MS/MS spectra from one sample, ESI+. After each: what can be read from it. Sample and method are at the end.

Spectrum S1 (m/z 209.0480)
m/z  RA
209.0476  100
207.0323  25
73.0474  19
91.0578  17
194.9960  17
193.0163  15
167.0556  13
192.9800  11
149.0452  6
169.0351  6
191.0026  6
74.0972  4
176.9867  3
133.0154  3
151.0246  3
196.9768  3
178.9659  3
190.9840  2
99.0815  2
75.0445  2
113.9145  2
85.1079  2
Likely siloxane background ion. (p = 0.95). It comes off at 0.0 min.

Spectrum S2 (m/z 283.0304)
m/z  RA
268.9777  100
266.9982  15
Likely inorganic or metal-containing ion. (p = 0.80). It comes off at 0.0 min.

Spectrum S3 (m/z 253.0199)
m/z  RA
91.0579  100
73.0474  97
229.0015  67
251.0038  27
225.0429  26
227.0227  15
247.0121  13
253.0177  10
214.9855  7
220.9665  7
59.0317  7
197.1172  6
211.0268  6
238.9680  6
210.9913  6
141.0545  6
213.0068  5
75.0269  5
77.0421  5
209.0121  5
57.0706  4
Reads as iron adduct ion (FeC7H17O4S+). (p = 0.92). It comes off at 0.1 min.

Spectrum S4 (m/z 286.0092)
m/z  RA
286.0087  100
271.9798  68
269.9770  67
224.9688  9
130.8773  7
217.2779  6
Likely inorganic or metal-containing ion. This scan alone may not settle the call. (p = 0.78). It comes off at 0.1 min.

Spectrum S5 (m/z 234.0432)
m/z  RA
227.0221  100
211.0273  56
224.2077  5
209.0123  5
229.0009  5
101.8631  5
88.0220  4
Reads as calcium adduct ion (CaC10H12NO3+). (p = 0.56). It comes off at 0.1 min.

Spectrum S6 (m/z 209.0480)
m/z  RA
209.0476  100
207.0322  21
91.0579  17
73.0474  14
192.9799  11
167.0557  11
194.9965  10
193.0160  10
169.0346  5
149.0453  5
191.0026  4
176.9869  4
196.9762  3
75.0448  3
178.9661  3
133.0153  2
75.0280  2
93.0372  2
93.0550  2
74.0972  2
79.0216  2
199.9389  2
Likely siloxane background ion. (p = 0.95). It comes off at 0.1 min.

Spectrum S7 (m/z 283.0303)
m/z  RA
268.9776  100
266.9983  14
Likely inorganic or metal-containing ion. (p = 0.80). It comes off at 0.1 min.

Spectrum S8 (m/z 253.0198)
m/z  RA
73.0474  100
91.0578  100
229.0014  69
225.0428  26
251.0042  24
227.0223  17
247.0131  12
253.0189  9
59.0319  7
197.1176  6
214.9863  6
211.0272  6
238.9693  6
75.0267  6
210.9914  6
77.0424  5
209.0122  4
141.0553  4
Reads as iron adduct ion (FeC7H17O4S+). (p = 0.92). It comes off at 0.2 min.

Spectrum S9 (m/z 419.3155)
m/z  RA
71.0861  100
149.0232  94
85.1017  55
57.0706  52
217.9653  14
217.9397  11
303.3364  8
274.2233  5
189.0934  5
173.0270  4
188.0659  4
By mass alone: 85.1017 C6H13+, 71.0861 C5H11+. Formula: undetermined. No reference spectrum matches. It comes off at 0.2 min.

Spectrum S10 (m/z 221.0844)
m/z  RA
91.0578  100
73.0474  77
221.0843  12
Likely metal adduct ion. (p = 0.97). It comes off at 0.2 min.

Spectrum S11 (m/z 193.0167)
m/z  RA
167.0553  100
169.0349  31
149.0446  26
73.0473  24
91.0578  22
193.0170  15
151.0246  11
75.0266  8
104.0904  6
Likely siloxane background ion. (p = 0.95). It comes off at 0.2 min.

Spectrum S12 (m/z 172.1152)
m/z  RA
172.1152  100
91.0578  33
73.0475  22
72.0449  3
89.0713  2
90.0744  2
Formula: undetermined. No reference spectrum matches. It comes off at 0.2 min.

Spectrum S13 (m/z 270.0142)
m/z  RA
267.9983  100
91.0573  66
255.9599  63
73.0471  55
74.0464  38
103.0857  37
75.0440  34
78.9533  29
Reads as magnesium adduct ion (MgC14H7O3Na+). This scan alone may not settle the call. (p = 0.94). It comes off at 0.2 min.

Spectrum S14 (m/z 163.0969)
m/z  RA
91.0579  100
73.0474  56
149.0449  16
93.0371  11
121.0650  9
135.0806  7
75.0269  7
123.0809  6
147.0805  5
Formula: undetermined. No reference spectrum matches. It comes off at 0.2 min.

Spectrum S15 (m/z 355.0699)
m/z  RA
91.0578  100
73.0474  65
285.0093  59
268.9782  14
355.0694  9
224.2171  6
Likely siloxane background ion. (p = 0.95). It comes off at 0.2 min.

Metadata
Acquired on: Q Exactive HF
Study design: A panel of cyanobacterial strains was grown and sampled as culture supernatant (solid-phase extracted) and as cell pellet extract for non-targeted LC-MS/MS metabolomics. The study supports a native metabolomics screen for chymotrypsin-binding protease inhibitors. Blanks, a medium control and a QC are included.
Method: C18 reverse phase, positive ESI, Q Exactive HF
Run type: blank
Title: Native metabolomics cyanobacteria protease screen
